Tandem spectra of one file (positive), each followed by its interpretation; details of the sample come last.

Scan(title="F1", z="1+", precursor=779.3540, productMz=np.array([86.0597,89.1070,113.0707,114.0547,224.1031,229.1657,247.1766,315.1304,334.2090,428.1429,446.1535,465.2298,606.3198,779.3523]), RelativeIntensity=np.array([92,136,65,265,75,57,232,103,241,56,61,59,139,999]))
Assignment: By mass alone: 114.0547 C5H8NO2+, 113.0707 C5H9N2O+, 89.1070 C4H13N2+, 86.0597 C4H8NO+. Observed at 1.5 min.

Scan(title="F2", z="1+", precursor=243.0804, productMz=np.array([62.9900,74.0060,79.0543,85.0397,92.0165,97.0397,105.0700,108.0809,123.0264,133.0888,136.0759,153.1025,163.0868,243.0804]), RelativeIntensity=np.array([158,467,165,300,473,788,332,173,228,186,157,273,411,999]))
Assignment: Ion formula probably C10H15N2O3S+. (p = 0.75). Observed at 1.5 min.
Fragment ions: 62.9900 CH3OS+ | 74.0060 C2H4NS+ | 79.0543 C6H7+ | 85.0397 C3H5N2O+ | 92.0165 C2H6NOS+ | 97.0397 C4H5N2O+ | 105.0700 C8H9+ | 108.0809 C7H10N+ | 123.0264 C7H7S+ | 136.0759 C8H10NO+ | 153.1025 C8H13N2O+ (C2H2O2S lost) | 163.0868 C9H11N2O+ (CH4O2S lost) | 243.0804 precursor

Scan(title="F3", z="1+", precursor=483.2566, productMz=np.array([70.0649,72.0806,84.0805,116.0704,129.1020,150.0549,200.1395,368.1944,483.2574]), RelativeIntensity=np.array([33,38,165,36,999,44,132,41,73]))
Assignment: By mass alone: 84.0805 C5H10N+. Commonly read as 84.0805 (lysine or pipecolate immonium), though other structures fit. Observed at 1.6 min.

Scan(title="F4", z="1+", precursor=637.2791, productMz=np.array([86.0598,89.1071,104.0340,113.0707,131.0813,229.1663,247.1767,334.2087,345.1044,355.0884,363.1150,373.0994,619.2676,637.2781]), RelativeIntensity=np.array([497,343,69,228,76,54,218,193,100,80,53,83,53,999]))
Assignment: Tentatively Malleobactin A, NCCCCNC(=O)C(CCCN(O)C=O)NC(=O)C(CO)NC(=O)C(NC(=O)C(CCC[N+](=O)[O-])NC=O)C(O)C(=O)O or a related isomer (C23H40N8O13, [M+H]+). Likely class: Carboxylic acids and derivatives. (p = 0.52). Observed at 1.2 min.
Fragment ions: 86.0598 C4H8NO+ | 89.1071 C4H13N2+ | 104.0340 C3H6NO3+ | 113.0707 C5H9N2O+ | 131.0813 C5H11N2O2+ | 229.1663 C10H21N4O2+ | 247.1767 C10H23N4O3+ | 334.2087 C13H28N5O5+ | 619.2676 C23H39N8O12+ (H2O lost) | 637.2781 precursor
Possible structures for C23H40N8O13 [M+H]+ (probability): Malleobactin A, NCCCCNC(=O)C(CCCN(O)C=O)NC(=O)C(CO)NC(=O)C(NC(=O)C(CCC[N+](=O)[O-])NC=O)C(O)C(=O)O (0.37) | none of these (0.63)

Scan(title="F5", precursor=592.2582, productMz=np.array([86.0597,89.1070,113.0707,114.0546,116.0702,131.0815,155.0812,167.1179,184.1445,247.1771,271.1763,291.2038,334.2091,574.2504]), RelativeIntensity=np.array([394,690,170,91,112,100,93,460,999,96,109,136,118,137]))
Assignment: By mass alone: 167.1179 C9H15N2O+, 131.0815 C5H11N2O2+, 116.0702 C5H10NO2+, 114.0546 C5H8NO2+, 113.0707 C5H9N2O+, 89.1070 C4H13N2+, 86.0597 C4H8NO+. Formula candidates: C21H42N3O16+ 0.16. Observed at 1.2 min.

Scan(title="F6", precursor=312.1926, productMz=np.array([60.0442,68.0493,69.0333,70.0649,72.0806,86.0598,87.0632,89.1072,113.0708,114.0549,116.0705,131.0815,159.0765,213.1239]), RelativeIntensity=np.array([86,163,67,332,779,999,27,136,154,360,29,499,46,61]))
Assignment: Tentatively Val-pro-pro, CC(C)C(N)C(=O)N1CCCC1C(=O)N1CCCC1C(=O)O or a related isomer (C15H25N3O4, [M+H]+). Likely class: Polypeptides. (p = 0.66). Observed at 1.4 min.
Fragment ions: 60.0442 C2H6NO+ | 68.0493 C4H6N+ | 69.0333 C4H5O+ | 70.0649 C4H8N+ | 72.0806 C4H10N+ | 86.0598 C4H8NO+ | 89.1072 C4H13N2+ | 113.0708 C5H9N2O+ | 114.0549 C5H8NO2+ | 131.0815 C5H11N2O2+ | 159.0765 C6H11N2O3+ | 213.1239 C10H17N2O3+ (C5H9NO lost)
Possible structures for C15H25N3O4 [M+H]+ (probability): Val-pro-pro, CC(C)C(N)C(=O)N1CCCC1C(=O)N1CCCC1C(=O)O (0.66) | none of these (0.34)

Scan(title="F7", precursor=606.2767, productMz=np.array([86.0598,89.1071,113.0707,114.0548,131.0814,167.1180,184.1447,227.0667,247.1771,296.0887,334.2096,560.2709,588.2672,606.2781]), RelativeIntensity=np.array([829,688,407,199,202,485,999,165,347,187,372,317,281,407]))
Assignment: Losses from the precursor: CH2O2 to 560.2709. By mass alone: 167.1180 C9H15N2O+, 131.0814 C5H11N2O2+, 114.0548 C5H8NO2+, 113.0707 C5H9N2O+, 89.1071 C4H13N2+, 86.0598 C4H8NO+. Observed at 1.7 min.

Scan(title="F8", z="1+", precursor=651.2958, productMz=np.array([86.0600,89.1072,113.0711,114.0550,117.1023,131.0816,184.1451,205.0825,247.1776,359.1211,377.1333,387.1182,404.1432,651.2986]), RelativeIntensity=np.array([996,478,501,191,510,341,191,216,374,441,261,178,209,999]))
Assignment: Tentatively Malleobactin E, NCCCCNC(=O)C(CCCN(O)C=O)NC(=O)C(CO)NC(=O)C(NC(=O)C(CCCN(O)C=O)NC=O)C(O)C(=O)O or a related isomer (C24H42N8O13, [M+H]+). (p = 0.51). Observed at 1.6 min.
Fragment ions: 86.0600 C4H8NO+ | 89.1072 C4H13N2+ | 113.0711 C5H9N2O+ | 114.0550 C5H8NO2+ | 117.1023 C5H13N2O+ | 131.0816 C5H11N2O2+ | 184.1451 C9H18N3O+ | 377.1333 C15H23NO10+• | 651.2986 precursor

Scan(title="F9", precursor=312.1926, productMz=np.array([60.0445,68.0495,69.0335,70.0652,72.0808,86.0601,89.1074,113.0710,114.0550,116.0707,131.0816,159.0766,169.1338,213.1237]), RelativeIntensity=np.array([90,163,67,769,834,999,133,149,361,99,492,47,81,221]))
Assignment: Tentatively Val-pro-pro, CC(C)C(N)C(=O)N1CCCC1C(=O)N1CCCC1C(=O)O or a related isomer (C15H25N3O4, [M+H]+). Likely class: Polypeptides. (p = 0.67). Observed at 1.4 min.
Fragment ions: 60.0445 C2H6NO+ | 68.0495 C4H6N+ | 69.0335 C4H5O+ | 70.0652 C4H8N+ | 72.0808 C4H10N+ | 86.0601 C4H8NO+ | 89.1074 C4H13N2+ | 113.0710 C5H9N2O+ | 114.0550 C5H8NO2+ | 116.0707 C5H10NO2+ | 131.0816 C5H11N2O2+ | 159.0766 C6H11N2O3+ | 169.1338 C9H17N2O+ | 213.1237 C10H17N2O3+ (C5H9NO lost)
Possible structures for C15H25N3O4 [M+H]+ (probability): Val-pro-pro, CC(C)C(N)C(=O)N1CCCC1C(=O)N1CCCC1C(=O)O (0.67) | none of these (0.33)

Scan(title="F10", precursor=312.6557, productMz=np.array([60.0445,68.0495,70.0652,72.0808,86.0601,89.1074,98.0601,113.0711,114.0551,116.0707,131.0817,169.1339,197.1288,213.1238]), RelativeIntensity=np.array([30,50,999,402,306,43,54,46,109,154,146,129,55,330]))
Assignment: By mass alone: 98.0601 C5H8NO+, 86.0601 C4H8NO+, 72.0808 C4H10N+, 70.0652 C4H8N+, 68.0495 C4H6N+. Commonly read as 70.0652 (proline immonium), though other structures fit. Observed at 1.6 min.

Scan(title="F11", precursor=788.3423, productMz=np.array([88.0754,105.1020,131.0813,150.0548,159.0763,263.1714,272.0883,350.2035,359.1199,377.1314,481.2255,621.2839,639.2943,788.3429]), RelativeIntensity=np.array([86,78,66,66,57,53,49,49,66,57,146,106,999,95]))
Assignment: By mass alone: 159.0763 C6H11N2O3+, 131.0813 C5H11N2O2+, 105.1020 C4H13N2O+, 88.0754 C4H10NO+. Observed at 1.2 min.

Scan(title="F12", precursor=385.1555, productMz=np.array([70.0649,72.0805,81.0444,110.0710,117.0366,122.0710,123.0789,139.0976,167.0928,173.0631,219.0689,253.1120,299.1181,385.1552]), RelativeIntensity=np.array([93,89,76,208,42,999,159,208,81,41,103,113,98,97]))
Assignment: Losses from the precursor: C5H8O4 to 253.1120. By mass alone: 167.0928 C7H11N4O+, 139.0976 C6H11N4+, 122.0710 C6H8N3+, 110.0710 C5H8N3+, 81.0444 C4H5N2+, 72.0805 C4H10N+, 70.0649 C4H8N+. Commonly read as 110.0710 (histidine immonium), though other structures fit. Formula candidates: C16H25N4O5S+ 0.20. Observed at 1.4 min.

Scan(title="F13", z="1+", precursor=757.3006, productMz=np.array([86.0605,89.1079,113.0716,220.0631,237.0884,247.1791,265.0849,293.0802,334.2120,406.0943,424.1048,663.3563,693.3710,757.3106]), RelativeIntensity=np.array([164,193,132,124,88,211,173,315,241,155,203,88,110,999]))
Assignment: By mass alone: 113.0716 C5H9N2O+, 89.1079 C4H13N2+, 86.0605 C4H8NO+. Observed at 1.5 min.

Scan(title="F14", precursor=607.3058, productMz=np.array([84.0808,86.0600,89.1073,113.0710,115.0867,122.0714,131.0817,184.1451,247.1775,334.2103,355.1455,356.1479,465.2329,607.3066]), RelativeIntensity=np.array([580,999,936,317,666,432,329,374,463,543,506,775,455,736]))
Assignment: By mass alone: 131.0817 C5H11N2O2+, 122.0714 C6H8N3+, 115.0867 C5H11N2O+, 113.0710 C5H9N2O+, 89.1073 C4H13N2+, 86.0600 C4H8NO+, 84.0808 C5H10N+. Commonly read as 84.0808 (lysine or pipecolate immonium), though other structures fit. Observed at 1.9 min.

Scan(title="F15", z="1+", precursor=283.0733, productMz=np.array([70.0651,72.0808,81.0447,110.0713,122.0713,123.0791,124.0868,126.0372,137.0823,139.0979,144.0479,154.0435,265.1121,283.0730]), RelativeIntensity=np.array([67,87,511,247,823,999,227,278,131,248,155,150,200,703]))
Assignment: The ion is C10H16N2NaO4S+. Another ion of the same compound would help confirm this. Observed at 1.5 min.

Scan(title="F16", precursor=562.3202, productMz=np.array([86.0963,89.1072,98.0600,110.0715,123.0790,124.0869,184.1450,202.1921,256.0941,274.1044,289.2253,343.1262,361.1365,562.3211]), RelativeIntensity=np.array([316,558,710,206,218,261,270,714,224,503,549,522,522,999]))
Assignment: By mass alone: 124.0869 C6H10N3+, 110.0715 C5H8N3+, 98.0600 C5H8NO+, 89.1072 C4H13N2+, 86.0963 C5H12N+. Commonly read as 110.0715 (histidine immonium), 86.0963 (leucine or isoleucine immonium), though other structures fit. Observed at 1.4 min.

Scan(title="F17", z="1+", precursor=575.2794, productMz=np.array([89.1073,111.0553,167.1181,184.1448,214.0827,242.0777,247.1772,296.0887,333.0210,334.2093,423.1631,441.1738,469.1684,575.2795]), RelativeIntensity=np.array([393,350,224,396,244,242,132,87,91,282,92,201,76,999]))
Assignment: Likely formula C22H38N8O10 ([M+H]+, ion C22H39N8O10+). (p = 0.77). Observed at 1.5 min.
Fragment ions: 89.1073 C4H13N2+ | 111.0553 C5H7N2O+ | 167.1181 C9H15N2O+ | 184.1448 C9H18N3O+ | 214.0827 C8H12N3O4+ | 247.1772 C10H23N4O3+ | 334.2093 C13H28N5O5+ | 423.1631 C19H25N3O8+• | 575.2795 precursor

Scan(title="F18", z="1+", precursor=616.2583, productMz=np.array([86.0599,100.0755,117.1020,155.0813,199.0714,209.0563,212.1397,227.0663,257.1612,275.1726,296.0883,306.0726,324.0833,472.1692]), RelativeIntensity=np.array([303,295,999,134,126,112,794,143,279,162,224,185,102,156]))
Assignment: By mass alone: 155.0813 C7H11N2O2+, 117.1020 C5H13N2O+, 86.0599 C4H8NO+. Observed at 1.4 min.

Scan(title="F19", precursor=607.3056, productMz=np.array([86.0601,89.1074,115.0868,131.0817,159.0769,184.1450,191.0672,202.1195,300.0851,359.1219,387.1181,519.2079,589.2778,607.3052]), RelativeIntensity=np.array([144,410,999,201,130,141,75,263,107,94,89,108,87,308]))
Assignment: Likely formula C23H42N8O11 ([M+H]+, ion C23H43N8O11+). A better scan would help confirm this. (p = 0.88). Observed at 1.5 min.
Fragment ions: 86.0601 C4H8NO+ | 89.1074 C4H13N2+ | 115.0868 C5H11N2O+ | 131.0817 C5H11N2O2+ | 159.0769 C6H11N2O3+ | 184.1450 C9H18N3O+ | 202.1195 C8H16N3O3+ | 300.0851 C12H10N7O3+ | 607.3052 precursor
Possible structures for C23H42N8O11 [M+H]+ (probability): NCCCCNC(=O)C(CCCN(O)C=O)NC(=O)C(CO)NC(=O)C(NC(=O)C(CCCN)NC=O)C(O)C(=O)O (in silico) (0.11) | none of these (0.89)

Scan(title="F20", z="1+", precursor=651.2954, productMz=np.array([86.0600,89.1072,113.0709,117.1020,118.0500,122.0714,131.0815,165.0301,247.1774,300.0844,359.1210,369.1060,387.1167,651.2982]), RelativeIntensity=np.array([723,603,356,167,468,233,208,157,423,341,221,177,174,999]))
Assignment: Tentatively Malleobactin E, NCCCCNC(=O)C(CCCN(O)C=O)NC(=O)C(CO)NC(=O)C(NC(=O)C(CCCN(O)C=O)NC=O)C(O)C(=O)O or a related isomer (C24H42N8O13, [M+H]+). (p = 0.51). Observed at 1.9 min.
Fragment ions: 86.0600 C4H8NO+ | 89.1072 C4H13N2+ | 113.0709 C5H9N2O+ | 117.1020 C5H13N2O+ | 118.0500 C4H8NO3+ | 122.0714 C6H8N3+ | 131.0815 C5H11N2O2+ | 165.0301 C7H5N2O3+ | 247.1774 C10H23N4O3+ | 300.0844 C12H10N7O3+ | 359.1210 C13H19N4O8+ | 369.1060 C16H19NO9+• | 387.1167 C16H21NO10+• | 651.2982 precursor

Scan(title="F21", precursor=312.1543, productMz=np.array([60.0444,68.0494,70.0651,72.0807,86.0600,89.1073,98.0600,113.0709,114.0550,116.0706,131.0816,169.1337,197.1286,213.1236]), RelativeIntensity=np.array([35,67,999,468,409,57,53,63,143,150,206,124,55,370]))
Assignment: By mass alone: 169.1337 C9H17N2O+, 131.0816 C5H11N2O2+, 116.0706 C5H10NO2+, 114.0550 C5H8NO2+, 113.0709 C5H9N2O+, 98.0600 C5H8NO+, 89.1073 C4H13N2+, 86.0600 C4H8NO+, 72.0807 C4H10N+, 70.0651 C4H8N+, 68.0494 C4H6N+. Commonly read as 70.0651 (proline immonium), though other structures fit. Observed at 1.6 min.

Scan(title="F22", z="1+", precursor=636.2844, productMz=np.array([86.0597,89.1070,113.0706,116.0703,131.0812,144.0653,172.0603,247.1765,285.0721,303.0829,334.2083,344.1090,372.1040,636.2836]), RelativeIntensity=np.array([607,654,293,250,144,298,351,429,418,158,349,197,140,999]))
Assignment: By mass alone: 144.0653 C6H10NO3+, 131.0812 C5H11N2O2+, 116.0703 C5H10NO2+, 113.0706 C5H9N2O+, 89.1070 C4H13N2+, 86.0597 C4H8NO+. Observed at 1.3 min.

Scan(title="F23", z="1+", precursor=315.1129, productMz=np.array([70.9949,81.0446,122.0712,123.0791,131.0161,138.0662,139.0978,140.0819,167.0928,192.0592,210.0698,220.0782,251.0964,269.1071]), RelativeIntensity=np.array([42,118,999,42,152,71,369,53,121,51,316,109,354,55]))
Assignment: Ion formula probably C12H19N4O4S+. (p = 0.64). Observed at 1.1 min.
Fragment ions: 70.9949 C3H3S+ | 81.0446 C4H5N2+ | 122.0712 C6H8N3+ | 131.0161 C5H7O2S+ | 138.0662 C6H8N3O+ | 139.0978 C6H11N4+ | 140.0819 C6H10N3O+ | 167.0928 C7H11N4O+ | 192.0592 C9H10N3S+ | 210.0698 C9H12N3OS+ | 220.0782 C10H12N4S+• | 251.0964 C11H15N4OS+ (CH2O2 + H2O lost) | 269.1071 C11H17N4O2S+ (CH2O2 lost)
Possible structures for C12H18N4O4S [M+H]+ (probability): CC(=C(CCO)S(=O)O)N(C=O)Cc1cnc(C)nc1N (0.12) | none of these (0.88)

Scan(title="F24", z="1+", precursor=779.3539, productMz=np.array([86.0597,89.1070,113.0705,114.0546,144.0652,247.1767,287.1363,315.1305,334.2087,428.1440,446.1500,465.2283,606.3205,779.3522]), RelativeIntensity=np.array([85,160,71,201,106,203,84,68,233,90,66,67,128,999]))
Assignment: By mass alone: 144.0652 C6H10NO3+, 114.0546 C5H8NO2+, 113.0705 C5H9N2O+, 89.1070 C4H13N2+, 86.0597 C4H8NO+. Observed at 1.4 min.

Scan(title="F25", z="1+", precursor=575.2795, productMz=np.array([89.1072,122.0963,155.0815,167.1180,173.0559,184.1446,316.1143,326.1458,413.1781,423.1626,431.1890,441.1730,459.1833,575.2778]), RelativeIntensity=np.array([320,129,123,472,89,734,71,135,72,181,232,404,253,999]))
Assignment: Likely formula C22H38N8O10 ([M+H]+, ion C22H39N8O10+). A better scan would help confirm this. (p = 0.71). Observed at 1.4 min.
Fragment ions: 89.1072 C4H13N2+ | 122.0963 C8H12N+ | 155.0815 C7H11N2O2+ | 167.1180 C9H15N2O+ | 173.0559 C6H9N2O4+ | 184.1446 C9H18N3O+ | 413.1781 C16H25N6O7+ | 423.1626 C19H25N3O8+• | 431.1890 C16H27N6O8+ | 441.1730 C17H25N6O8+ | 459.1833 C17H27N6O9+ | 575.2778 precursor

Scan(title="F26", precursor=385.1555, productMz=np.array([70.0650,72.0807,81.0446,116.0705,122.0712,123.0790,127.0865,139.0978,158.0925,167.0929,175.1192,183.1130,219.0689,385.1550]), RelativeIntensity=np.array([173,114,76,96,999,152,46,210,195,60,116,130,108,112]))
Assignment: By mass alone: 167.0929 C7H11N4O+, 158.0925 C6H12N3O2+, 139.0978 C6H11N4+, 122.0712 C6H8N3+, 116.0705 C5H10NO2+, 81.0446 C4H5N2+, 72.0807 C4H10N+, 70.0650 C4H8N+. Commonly read as 70.0650 (proline immonium), though other structures fit. Formula candidates: C16H25N4O5S+ 0.21. Observed at 1.5 min.

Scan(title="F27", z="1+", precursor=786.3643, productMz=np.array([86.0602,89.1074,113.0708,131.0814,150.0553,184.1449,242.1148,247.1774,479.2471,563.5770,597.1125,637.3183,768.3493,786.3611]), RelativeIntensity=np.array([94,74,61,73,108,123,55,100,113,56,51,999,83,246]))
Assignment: By mass alone: 131.0814 C5H11N2O2+, 113.0708 C5H9N2O+, 89.1074 C4H13N2+, 86.0602 C4H8NO+. Observed at 1.8 min.

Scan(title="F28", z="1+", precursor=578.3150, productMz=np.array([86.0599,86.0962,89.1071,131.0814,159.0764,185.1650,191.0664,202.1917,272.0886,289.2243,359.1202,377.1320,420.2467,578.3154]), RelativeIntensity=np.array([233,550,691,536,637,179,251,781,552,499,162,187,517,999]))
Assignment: Ion formula probably C23H44N7O10+. (p = 0.56). Observed at 1.8 min.
Fragment ions: 86.0599 C4H8NO+ | 86.0962 C5H12N+ | 89.1071 C4H13N2+ | 131.0814 C5H11N2O2+ | 159.0764 C6H11N2O3+ | 185.1650 C10H21N2O+ | 191.0664 C6H11N2O5+ | 202.1917 C10H24N3O+ | 289.2243 C13H29N4O3+ | 359.1202 C13H19N4O8+ | 578.3154 precursor

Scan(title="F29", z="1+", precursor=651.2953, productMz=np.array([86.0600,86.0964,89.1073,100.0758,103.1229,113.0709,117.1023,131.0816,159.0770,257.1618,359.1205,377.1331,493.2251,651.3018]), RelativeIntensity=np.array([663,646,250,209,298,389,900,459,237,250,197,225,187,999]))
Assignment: By mass alone: 159.0770 C6H11N2O3+, 131.0816 C5H11N2O2+, 117.1023 C5H13N2O+, 113.0709 C5H9N2O+, 103.1229 C5H15N2+, 100.0758 C5H10NO+, 89.1073 C4H13N2+, 86.0964 C5H12N+, 86.0600 C4H8NO+. Commonly read as 86.0964 (leucine or isoleucine immonium), though other structures fit. Observed at 1.4 min.

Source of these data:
Species: Burkholderia
Mass spectrometer: Orbitrap ID-X
Preparation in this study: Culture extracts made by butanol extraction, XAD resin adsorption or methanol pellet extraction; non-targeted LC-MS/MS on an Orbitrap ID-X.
Extract: XAD resin
Method: Orbitrap ID-X LC-MS/MS
Study: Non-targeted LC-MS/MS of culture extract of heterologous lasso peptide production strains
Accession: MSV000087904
